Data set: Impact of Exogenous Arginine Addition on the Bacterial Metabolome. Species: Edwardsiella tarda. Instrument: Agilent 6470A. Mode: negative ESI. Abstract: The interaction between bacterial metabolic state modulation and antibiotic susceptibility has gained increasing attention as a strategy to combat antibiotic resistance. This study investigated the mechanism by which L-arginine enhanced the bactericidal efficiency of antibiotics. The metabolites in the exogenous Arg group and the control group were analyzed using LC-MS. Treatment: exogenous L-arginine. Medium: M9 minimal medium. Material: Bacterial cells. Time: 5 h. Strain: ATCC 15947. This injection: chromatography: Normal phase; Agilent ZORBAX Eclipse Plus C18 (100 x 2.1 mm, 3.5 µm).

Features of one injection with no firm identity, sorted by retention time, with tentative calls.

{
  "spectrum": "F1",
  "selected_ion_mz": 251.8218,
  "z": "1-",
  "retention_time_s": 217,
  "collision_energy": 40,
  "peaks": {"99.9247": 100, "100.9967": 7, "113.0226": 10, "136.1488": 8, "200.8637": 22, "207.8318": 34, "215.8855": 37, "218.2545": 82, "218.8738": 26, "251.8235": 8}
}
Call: Likely inorganic or metal-containing ion. The spectrum may be mixed.

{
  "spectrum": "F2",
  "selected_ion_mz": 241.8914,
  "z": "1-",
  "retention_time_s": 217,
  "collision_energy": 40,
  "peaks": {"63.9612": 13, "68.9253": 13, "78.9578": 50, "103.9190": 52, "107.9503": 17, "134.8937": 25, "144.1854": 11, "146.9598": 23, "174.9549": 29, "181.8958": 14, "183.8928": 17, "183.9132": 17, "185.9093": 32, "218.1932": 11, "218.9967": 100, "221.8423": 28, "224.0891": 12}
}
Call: Likely inorganic or metal-containing ion. The spectrum may be mixed.

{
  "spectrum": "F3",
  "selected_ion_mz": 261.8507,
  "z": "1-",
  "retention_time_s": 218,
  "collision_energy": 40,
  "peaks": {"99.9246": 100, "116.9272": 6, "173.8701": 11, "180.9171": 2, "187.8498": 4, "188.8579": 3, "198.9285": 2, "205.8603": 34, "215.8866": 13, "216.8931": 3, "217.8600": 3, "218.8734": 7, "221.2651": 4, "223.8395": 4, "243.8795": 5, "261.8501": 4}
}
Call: Likely inorganic or metal-containing ion.

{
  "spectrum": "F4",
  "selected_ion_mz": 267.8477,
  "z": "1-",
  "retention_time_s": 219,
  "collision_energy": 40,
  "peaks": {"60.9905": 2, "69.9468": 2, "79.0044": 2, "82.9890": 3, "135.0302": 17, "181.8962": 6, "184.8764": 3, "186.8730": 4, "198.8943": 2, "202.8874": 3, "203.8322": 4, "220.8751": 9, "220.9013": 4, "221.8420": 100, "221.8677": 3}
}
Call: Likely inorganic or metal-containing ion.

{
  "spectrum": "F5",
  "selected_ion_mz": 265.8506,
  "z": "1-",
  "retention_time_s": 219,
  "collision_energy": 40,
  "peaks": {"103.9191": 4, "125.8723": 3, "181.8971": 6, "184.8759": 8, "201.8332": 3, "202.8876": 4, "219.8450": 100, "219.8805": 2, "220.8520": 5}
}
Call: Likely inorganic or metal-containing ion.

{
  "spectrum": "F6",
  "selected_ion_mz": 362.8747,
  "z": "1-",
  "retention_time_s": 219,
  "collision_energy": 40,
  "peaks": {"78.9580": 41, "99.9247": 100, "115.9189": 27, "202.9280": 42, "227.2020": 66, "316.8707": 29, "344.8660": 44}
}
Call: Likely inorganic or metal-containing ion.

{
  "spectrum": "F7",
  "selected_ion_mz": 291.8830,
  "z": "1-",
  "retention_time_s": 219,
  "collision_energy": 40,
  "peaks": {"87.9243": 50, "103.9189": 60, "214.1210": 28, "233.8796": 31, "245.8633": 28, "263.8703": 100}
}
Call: Likely inorganic or metal-containing ion.

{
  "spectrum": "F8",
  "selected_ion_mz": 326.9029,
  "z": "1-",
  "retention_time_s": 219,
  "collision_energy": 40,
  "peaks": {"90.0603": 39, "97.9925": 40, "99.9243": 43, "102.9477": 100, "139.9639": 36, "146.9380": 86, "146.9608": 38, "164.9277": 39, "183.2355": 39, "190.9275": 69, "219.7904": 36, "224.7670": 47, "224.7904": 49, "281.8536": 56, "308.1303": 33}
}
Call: Likely inorganic or metal-containing ion.

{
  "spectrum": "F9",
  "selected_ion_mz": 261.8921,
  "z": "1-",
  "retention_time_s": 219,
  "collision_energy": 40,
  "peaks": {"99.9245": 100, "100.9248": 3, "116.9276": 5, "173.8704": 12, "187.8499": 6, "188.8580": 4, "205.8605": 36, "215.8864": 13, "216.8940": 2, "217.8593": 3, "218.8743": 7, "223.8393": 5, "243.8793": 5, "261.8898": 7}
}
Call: Likely inorganic or metal-containing ion. The spectrum may be mixed.

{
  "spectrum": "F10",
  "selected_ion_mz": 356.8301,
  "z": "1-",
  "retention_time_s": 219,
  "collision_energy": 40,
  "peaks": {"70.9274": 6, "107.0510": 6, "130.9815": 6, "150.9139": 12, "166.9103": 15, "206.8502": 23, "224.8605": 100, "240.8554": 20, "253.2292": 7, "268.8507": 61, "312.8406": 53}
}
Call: Likely inorganic or metal-containing ion.

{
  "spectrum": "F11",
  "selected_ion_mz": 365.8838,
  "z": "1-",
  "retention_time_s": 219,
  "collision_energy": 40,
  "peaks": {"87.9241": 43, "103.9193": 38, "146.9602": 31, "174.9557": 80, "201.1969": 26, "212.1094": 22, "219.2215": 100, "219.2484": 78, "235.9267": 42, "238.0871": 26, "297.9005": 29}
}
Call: Likely inorganic or metal-containing ion.

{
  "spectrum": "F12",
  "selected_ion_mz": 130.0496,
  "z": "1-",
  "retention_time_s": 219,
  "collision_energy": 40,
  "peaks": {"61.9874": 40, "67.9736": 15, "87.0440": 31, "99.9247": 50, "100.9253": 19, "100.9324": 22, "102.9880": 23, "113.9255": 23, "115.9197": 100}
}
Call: Precursor loses HNCO to 87.0440, C5H8 to 61.9874. The spectrum may be mixed.

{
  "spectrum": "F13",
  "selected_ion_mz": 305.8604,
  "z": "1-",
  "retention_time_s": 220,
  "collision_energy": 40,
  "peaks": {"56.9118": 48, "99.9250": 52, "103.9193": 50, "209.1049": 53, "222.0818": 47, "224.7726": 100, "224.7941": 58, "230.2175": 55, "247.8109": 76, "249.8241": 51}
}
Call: Likely inorganic or metal-containing ion.

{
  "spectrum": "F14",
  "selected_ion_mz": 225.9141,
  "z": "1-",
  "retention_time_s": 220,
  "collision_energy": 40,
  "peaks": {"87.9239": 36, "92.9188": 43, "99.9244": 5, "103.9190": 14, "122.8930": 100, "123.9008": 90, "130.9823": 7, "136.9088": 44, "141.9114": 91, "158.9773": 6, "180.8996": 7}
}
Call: Likely inorganic or metal-containing ion. The spectrum may be mixed.

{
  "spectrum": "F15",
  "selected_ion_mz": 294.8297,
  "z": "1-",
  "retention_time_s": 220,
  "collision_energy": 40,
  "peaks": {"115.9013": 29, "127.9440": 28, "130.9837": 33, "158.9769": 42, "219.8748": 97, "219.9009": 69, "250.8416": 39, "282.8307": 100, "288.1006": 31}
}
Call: Likely inorganic or metal-containing ion. A better scan would help confirm this. The spectrum may be mixed.
